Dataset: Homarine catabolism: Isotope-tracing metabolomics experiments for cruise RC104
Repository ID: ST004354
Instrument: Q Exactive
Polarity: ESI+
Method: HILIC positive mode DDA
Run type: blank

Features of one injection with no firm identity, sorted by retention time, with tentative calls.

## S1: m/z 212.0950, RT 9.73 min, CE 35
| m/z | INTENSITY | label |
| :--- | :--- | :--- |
| 212.0952 | 10000 | C7H18NO4S+ (precursor) |
| 90.0919 | 989 | C4H12NO+ |
| 123.0113 | 801 | C3H7O3S+ |
| 72.0815 | 521 | C4H10N+ |
| 168.0691 | 346 | C5H14NO3S+ |
| 58.0660 | 106 | C3H8N+ |
| 59.0500 | 93 | C3H7O+ |
ID: Composition C7H18NO4S+; not identified further. Likely class: Organic sulfonic acids and derivatives. Confidence 1.00.
Structure candidates for C7H17NO4S [M+H]+, most likely first: C[N+](C)(CCO)CCCS(=O)(=O)[O-]: 30% | not listed: 70%

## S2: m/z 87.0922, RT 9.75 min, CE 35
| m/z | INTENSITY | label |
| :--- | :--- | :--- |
| 70.0658 | 10000 | C4H8N+ |
| 87.0922 | 2539 | C4H11N2+ (precursor) |
| 53.0394 | 341 |  |
| 58.0659 | 308 |  |
ID: Likely formula C4H10N2 ([M+H]+, ion C4H11N2+). Confidence 0.87.

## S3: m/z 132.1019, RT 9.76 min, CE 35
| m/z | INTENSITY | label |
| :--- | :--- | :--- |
| 132.1021 | 10000 | C6H14NO2+ (precursor) |
| 58.0659 | 305 | C3H8N+ dimethyliminium |
| 59.0737 | 252 |  |
| 60.0815 | 250 | C3H10N+ protonated trimethylamine |
| 73.0291 | 244 | C3H5O2+ |
| 73.0005 | 114 |  |
| 51.9662 | 102 |  |
| 61.9605 | 94 |  |
| 57.8918 | 93 |  |
| 73.0177 | 93 |  |
ID: Likely Beta-alanine betaine, C[N+](C)(C)CCC(=O)[O-] or a close isomer (C6H13NO2, [M+H]+). Likely class: Organonitrogen compounds. Confidence 0.74.
Structure candidates for C6H13NO2 [M+H]+, most likely first: Beta-alanine betaine, C[N+](C)(C)CCC(=O)[O-]: 74% | not listed: 26%

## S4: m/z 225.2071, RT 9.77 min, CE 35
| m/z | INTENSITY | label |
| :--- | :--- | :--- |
| 96.0812 | 10000 | C6H10N+ |
| 225.2070 | 8691 | C12H25N4+ (precursor) |
| 208.1806 | 7012 | C12H22N3+ |
| 139.1232 | 2576 | C8H15N2+ |
| 220.8181 | 2155 |  |
| 70.0658 | 2059 | C4H8N+ |
| 208.1700 | 1031 |  |
| 113.1078 | 871 | C6H13N2+ |
| 83.1200 | 819 |  |
| 66.9117 | 750 |  |
| 76.0644 | 712 |  |
| 205.2151 | 671 |  |
| 179.1171 | 664 |  |
| 103.9740 | 660 |  |
| 66.9332 | 658 |  |
| 122.8701 | 642 |  |
| 84.0031 | 638 |  |
| 89.0600 | 619 |  |
ID: Likely formula C12H24N4 ([M+H]+, ion C12H25N4+). This scan alone may not settle the call. Confidence 0.84.
Structure candidates for C12H24N4 [M+H]+, most likely first: CC1CC2NC(C)NC3NC(C)CC(N1)C23: 19% | 5,12-dimethyl-1,4,8,11-tetrazacyclotetradeca-4,11-diene, CC1=NCCNCCC(C)=NCCNCC1: 12% | CC1CC2NC(C)CC3NC(C)CC(N1)N32: 5% | not listed: 64%

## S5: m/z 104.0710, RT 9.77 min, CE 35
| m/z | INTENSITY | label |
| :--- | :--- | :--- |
| 86.0606 | 10000 | C4H8NO+ |
| 104.0709 | 8901 | C4H10NO2+ (precursor) |
| 57.0343 | 3267 | C3H5O+ |
| 58.0659 | 1665 | C3H8N+ |
| 73.0239 | 606 |  |
| 73.0479 | 499 |  |
| 75.0447 | 466 | C3H7O2+ |
| 70.0130 | 439 |  |
| 72.9225 | 415 |  |
ID: [M+H]+ of C4H9NO2, probably 3-aminoisobutanoic acid, CC(CN)C(=O)O. Confidence 0.79.
Structure candidates for C4H9NO2 [M+H]+, most likely first: 3-aminoisobutanoic acid, CC(CN)C(=O)O: 79% | not listed: 21%

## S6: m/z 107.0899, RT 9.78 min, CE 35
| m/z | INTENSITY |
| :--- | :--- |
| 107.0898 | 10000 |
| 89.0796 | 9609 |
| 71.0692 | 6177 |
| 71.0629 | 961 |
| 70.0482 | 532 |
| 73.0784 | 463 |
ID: Neutral losses: H2O to 89.0796, 2 H2O to 71.0692. No confident formula. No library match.

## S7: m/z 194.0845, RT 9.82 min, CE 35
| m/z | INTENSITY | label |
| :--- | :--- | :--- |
| 194.0846 | 10000 | C7H16NO3S+ (precursor) |
| 72.0815 | 6851 | C4H10N+ |
| 135.0441 | 4045 |  |
| 123.0112 | 2384 | C3H7O3S+ |
| 58.0659 | 1077 | C3H8N+ |
| 147.0806 | 735 |  |
| 71.0736 | 663 |  |
| 141.0216 | 460 |  |
| 59.0498 | 260 |  |
ID: Tentative composition C7H16NO3S+. Confidence 0.77.

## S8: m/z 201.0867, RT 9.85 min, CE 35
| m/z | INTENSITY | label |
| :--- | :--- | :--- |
| 118.8807 | 10000 |  |
| 139.0503 | 7944 | C6H7N2O2+ |
| 121.0400 | 7695 | C6H5N2O+ |
| 195.9281 | 2262 |  |
| 201.0866 | 888 | C8H13N2O4+ (precursor) |
| 177.9174 | 688 |  |
| 128.1439 | 571 |  |
| 141.0911 | 487 |  |
| 76.9288 | 430 |  |
| 72.9852 | 414 |  |
| 132.1438 | 396 |  |
| 57.9156 | 380 |  |
| 121.0763 | 362 |  |
| 73.0663 | 353 |  |
ID: Tentative composition C8H13N2O4+. Another ion of the same compound would help confirm this. Confidence 0.62.

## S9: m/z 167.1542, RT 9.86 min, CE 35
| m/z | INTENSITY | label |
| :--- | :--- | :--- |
| 167.1544 | 10000 | C10H19N2+ (precursor) |
| 139.1232 | 254 | C8H15N2+ |
| 144.0312 | 157 |  |
| 107.0859 | 140 | C8H11+ |
| 124.1121 | 134 | C8H14N+ |
| 122.0966 | 113 | C8H12N+ |
| 126.1281 | 97 | C8H16N+ |
| 149.0237 | 93 |  |
| 126.8958 | 88 |  |
| 162.0422 | 87 |  |
| 119.0359 | 81 |  |
| 152.1309 | 78 |  |
| 125.1077 | 76 | C7H13N2+ |
| 138.1151 | 63 |  |
| 76.0525 | 62 |  |
| 93.0704 | 59 | C7H9+ |
| 57.0222 | 57 |  |
| 103.9455 | 56 |  |
| 77.9757 | 55 |  |
| 58.0529 | 54 |  |
| 61.0122 | 53 |  |
ID: Tentative composition C10H19N2+. Confidence 0.81.

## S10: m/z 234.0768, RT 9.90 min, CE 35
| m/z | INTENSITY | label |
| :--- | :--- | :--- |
| 234.0769 | 10000 | C7H17NNaO4S+ (precursor) |
| 144.9929 | 7368 | C3H6NaO3S+ |
| 112.0736 | 1435 | C4H11NNaO+ |
| 178.1224 | 1158 |  |
| 221.0570 | 689 |  |
| 163.0035 | 568 | C3H8NaO4S+ |
| 218.1540 | 508 |  |
| 221.0687 | 425 |  |
| 57.0706 | 329 | C4H9+ |
| 141.0436 | 288 |  |
| 56.0146 | 261 |  |
ID: [M+Na]+ of C7H17NO4S; best candidate, uncertain: C[N+](C)(CCO)CCCS(=O)(=O)[O-]. Likely class: Organic sulfonic acids and derivatives. Confidence 0.53.
Structure candidates for C7H17NO4S [M+Na]+, most likely first: C[N+](C)(CCO)CCCS(=O)(=O)[O-]: 53% | not listed: 47%

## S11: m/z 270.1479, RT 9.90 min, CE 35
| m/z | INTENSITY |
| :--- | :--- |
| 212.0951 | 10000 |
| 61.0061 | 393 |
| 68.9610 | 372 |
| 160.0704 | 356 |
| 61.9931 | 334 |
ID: Formula candidates: C9H24N3O4S+ (67% of fragment height). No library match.

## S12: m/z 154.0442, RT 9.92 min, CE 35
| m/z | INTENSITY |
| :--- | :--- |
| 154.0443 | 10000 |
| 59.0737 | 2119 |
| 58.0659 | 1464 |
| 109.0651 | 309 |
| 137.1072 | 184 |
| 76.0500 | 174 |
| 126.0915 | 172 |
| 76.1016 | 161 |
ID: By mass alone: 109.0651 C7H9O+. No confident formula. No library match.

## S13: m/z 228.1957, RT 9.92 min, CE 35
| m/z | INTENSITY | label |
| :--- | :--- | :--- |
| 141.0005 | 10000 |  |
| 170.0269 | 6953 |  |
| 95.0860 | 5503 | C7H11+ |
| 175.1479 | 4321 | C13H19+ |
| 109.1015 | 4209 | C8H13+ |
| 215.0457 | 3145 |  |
| 81.0704 | 2974 | C6H9+ |
| 83.0861 | 2590 | C6H11+ |
| 193.1584 | 2445 | C13H21O+ |
| 95.0495 | 2305 | C6H7O+ |
| 97.1016 | 2074 | C7H13+ |
| 215.0587 | 1990 |  |
| 228.1956 | 1962 | C13H26NO2+ (precursor) |
| 67.0548 | 1902 | C5H7+ |
| 71.0498 | 1829 | C4H7O+ |
| 55.0550 | 1338 | C4H7+ |
| 69.0705 | 1311 | C5H9+ |
| 133.1013 | 1094 | C10H13+ |
| 151.1482 | 927 | C11H19+ |
| 181.9482 | 912 |  |
| 211.1695 | 899 | C13H23O2+ |
| 105.0450 | 836 |  |
| 147.1171 | 822 | C11H15+ |
| 158.0270 | 767 |  |
| 57.0706 | 626 | C4H9+ |
| 107.0858 | 579 | C8H11+ |
| 72.9006 | 545 |  |
| 105.0700 | 532 | C8H9+ |
ID: Composition C13H26NO2+; not identified further. Confidence 1.00.

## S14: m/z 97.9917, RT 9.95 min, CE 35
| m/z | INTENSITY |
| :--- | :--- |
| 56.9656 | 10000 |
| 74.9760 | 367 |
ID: Likely inorganic or metal-containing ion. This scan alone may not settle the call. Confidence 0.78.

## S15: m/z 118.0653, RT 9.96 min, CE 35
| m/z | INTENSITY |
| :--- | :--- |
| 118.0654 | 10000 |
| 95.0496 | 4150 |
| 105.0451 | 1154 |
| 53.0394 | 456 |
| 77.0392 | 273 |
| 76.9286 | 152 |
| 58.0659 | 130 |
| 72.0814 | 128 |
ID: Tentative composition C8H8N+.
